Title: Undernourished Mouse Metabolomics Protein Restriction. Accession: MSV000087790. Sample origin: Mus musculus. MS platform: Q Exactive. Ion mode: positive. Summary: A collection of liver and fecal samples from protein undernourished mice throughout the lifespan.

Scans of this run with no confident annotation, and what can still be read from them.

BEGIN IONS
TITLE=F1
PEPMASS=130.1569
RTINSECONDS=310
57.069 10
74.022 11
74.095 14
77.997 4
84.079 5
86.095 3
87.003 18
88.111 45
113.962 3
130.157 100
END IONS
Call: Neutral losses: C3H6 to 88.111, C4H8 to 74.095. By mass alone: 57.069 C4H9+.

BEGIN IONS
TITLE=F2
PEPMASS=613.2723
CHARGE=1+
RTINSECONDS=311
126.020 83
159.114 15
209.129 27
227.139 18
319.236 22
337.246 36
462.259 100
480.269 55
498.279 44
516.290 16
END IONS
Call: Tentative composition C26H47N2O10S2+. What was isolated is the M+2 isotope of that ion.

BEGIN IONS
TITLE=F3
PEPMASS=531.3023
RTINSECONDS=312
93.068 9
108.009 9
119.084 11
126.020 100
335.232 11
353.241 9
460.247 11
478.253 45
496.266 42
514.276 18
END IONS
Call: Tentative composition C26H45N2O7S+. What was isolated is the M+2 isotope of that ion.

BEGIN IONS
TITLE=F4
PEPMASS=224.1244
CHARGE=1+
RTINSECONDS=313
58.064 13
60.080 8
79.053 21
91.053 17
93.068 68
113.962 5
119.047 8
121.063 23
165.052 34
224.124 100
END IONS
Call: Neutral losses: C3H9N to 165.052. By mass alone: 60.080 C3H10N+, 58.064 C3H8N+.

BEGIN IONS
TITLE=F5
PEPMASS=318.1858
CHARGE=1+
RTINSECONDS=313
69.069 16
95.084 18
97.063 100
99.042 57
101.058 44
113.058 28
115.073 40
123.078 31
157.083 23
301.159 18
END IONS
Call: Neutral losses: NH3 to 301.159. By mass alone: 69.069 C5H9+.

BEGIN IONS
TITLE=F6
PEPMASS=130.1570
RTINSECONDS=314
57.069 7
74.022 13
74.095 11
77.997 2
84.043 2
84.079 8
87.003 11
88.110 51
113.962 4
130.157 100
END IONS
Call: Neutral losses: C3H6 to 88.110, C4H8 to 74.095. By mass alone: 57.069 C4H9+.

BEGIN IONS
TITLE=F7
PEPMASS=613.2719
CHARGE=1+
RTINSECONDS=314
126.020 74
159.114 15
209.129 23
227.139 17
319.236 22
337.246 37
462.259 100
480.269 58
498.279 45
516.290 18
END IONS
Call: Tentative composition C26H47N2O10S2+. What was isolated is the M+2 isotope of that ion.

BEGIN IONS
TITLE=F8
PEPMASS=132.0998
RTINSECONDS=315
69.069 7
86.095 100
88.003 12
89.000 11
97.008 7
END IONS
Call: Neutral losses: CH2O2 to 86.095. By mass alone: 69.069 C5H9+.

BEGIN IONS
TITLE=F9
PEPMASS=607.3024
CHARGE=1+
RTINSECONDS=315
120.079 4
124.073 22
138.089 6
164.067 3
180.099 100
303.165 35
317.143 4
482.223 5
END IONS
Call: Tentative composition C33H41N4O7+. What was isolated is the M+2 isotope of that ion.

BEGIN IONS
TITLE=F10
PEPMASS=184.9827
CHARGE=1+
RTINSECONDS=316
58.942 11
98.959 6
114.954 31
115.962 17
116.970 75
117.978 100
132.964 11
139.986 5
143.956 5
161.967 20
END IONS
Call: Reads as inorganic or metal-containing ion.

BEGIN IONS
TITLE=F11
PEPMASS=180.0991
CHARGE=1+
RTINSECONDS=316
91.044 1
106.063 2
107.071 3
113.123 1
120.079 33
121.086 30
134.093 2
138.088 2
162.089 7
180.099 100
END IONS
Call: Ion C8H15NNaO2+, likely [M+Na]+ of C8H15NO2; structure open. This ion alone may not settle the call.
Peaks:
106.063: C5H9NNa+ loss of C3H6O2
120.079: C6H11NNa+ loss of C2H4O2
134.093: C7H13NNa+ loss of CH2O2
138.088: C6H13NNaO+ loss of C2H2O
162.089: C8H13NNaO+ loss of H2O
180.099: C8H15NNaO2+ (precursor)

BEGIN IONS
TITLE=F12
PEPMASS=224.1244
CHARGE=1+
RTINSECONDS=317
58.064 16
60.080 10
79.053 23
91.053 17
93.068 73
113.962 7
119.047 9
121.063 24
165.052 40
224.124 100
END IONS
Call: Neutral losses: C3H9N to 165.052. By mass alone: 60.080 C3H10N+, 58.064 C3H8N+.

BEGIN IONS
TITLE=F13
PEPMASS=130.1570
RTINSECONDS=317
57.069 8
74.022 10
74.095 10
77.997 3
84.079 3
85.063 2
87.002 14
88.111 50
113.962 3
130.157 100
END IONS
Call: Neutral losses: C3H6 to 88.111, C4H8 to 74.095. By mass alone: 57.069 C4H9+.

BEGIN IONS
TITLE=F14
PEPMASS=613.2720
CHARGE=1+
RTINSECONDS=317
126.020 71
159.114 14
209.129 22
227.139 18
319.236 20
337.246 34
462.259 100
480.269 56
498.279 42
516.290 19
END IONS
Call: Tentative composition C26H47N2O10S2+. What was isolated is the M+2 isotope of that ion.

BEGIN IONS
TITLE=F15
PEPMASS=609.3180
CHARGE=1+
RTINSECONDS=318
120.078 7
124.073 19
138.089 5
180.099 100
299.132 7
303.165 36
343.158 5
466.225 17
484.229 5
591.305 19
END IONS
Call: Tentative composition C33H43N4O7+. What was isolated is the M+2 isotope of that ion.

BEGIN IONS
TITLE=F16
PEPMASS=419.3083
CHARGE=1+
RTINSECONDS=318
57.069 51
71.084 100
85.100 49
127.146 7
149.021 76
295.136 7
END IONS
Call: By mass alone: 71.084 C5H11+, 57.069 C4H9+.

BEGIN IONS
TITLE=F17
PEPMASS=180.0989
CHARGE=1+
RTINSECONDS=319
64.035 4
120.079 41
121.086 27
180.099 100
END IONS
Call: Tentative composition C8H15NNaO2+.
Peaks:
120.079: C6H11NNa+ loss of C2H4O2
180.099: C8H15NNaO2+ (precursor)
Chance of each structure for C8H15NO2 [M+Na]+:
0.11 N-acetyl-N-butylacetamide, CCCCN(C(C)=O)C(C)=O
0.89 none of these

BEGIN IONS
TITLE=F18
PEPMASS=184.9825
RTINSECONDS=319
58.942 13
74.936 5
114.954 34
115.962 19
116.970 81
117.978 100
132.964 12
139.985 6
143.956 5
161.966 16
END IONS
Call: Reads as inorganic or metal-containing ion.

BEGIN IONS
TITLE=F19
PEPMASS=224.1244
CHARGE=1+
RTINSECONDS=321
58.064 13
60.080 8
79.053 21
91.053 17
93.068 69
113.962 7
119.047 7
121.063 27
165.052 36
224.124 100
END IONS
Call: Neutral losses: C3H9N to 165.052. By mass alone: 60.080 C3H10N+, 58.064 C3H8N+.

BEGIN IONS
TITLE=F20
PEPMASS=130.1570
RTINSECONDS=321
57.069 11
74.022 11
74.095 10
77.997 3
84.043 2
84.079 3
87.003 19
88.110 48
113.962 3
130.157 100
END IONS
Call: Neutral losses: C3H6 to 88.110, C4H8 to 74.095. By mass alone: 57.069 C4H9+.

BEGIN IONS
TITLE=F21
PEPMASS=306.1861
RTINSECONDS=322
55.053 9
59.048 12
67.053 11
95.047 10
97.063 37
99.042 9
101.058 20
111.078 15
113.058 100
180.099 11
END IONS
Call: By mass alone: 59.048 C3H7O+, 55.053 C4H7+.

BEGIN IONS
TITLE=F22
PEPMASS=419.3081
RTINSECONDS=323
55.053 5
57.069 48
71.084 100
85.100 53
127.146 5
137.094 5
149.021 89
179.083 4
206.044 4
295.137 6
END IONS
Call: By mass alone: 57.069 C4H9+, 55.053 C4H7+.

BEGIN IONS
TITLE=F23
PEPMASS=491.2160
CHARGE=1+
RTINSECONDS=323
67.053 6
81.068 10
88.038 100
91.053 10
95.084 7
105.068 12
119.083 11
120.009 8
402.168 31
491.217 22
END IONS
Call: Tentative composition C26H32N2NaO6+. This ion alone may not settle the call.

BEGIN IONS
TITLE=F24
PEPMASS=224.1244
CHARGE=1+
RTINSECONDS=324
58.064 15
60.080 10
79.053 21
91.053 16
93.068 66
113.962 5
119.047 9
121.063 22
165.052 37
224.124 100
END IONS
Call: Neutral losses: C3H9N to 165.052. By mass alone: 60.080 C3H10N+, 58.064 C3H8N+.

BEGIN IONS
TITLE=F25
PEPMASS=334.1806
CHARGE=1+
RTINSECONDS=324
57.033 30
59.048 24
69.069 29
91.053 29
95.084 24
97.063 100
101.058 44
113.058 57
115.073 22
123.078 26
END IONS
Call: By mass alone: 69.069 C5H9+, 59.048 C3H7O+, 57.033 C3H5O+.

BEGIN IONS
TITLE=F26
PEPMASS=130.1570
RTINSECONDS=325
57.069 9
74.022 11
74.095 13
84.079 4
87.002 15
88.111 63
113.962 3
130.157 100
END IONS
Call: Neutral losses: C3H6 to 88.111, C4H8 to 74.095. By mass alone: 57.069 C4H9+.

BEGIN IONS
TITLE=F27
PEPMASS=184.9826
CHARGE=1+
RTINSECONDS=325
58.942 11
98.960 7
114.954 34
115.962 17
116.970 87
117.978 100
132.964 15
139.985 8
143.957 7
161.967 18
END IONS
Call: Reads as inorganic or metal-containing ion.

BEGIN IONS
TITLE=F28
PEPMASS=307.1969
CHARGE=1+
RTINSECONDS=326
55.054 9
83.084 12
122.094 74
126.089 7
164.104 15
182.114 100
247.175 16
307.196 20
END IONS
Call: Neutral losses: C2H4O2 to 247.175. By mass alone: 55.054 C4H7+.

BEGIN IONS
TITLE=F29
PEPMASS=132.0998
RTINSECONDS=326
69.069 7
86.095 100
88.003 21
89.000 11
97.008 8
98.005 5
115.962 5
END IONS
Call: Neutral losses: CH2O2 to 86.095. By mass alone: 69.069 C5H9+.

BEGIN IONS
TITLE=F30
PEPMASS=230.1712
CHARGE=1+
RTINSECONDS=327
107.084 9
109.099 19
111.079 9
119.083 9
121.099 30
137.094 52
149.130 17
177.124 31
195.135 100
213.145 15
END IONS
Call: Neutral losses: NH3 to 213.145, H2O + NH3 to 195.135.

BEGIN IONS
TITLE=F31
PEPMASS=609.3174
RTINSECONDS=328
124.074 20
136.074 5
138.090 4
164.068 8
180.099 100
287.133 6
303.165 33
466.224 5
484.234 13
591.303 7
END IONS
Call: Tentative composition C33H43N4O7+. What was isolated is the M+2 isotope of that ion.

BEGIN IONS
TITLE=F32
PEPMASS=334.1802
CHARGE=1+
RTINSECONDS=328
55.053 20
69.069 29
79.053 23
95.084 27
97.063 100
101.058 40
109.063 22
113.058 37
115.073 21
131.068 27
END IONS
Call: By mass alone: 69.069 C5H9+, 55.053 C4H7+.

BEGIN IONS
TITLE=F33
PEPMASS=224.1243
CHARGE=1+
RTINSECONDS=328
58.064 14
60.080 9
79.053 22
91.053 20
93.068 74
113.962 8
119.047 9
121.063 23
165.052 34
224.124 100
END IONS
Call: Neutral losses: C3H9N to 165.052. By mass alone: 60.080 C3H10N+, 58.064 C3H8N+.

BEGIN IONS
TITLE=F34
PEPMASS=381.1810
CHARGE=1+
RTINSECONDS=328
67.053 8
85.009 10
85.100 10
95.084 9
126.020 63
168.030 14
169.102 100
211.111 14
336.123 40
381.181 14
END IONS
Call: Neutral losses: C2H7N to 336.123. By mass alone: 169.102 C13H13+.
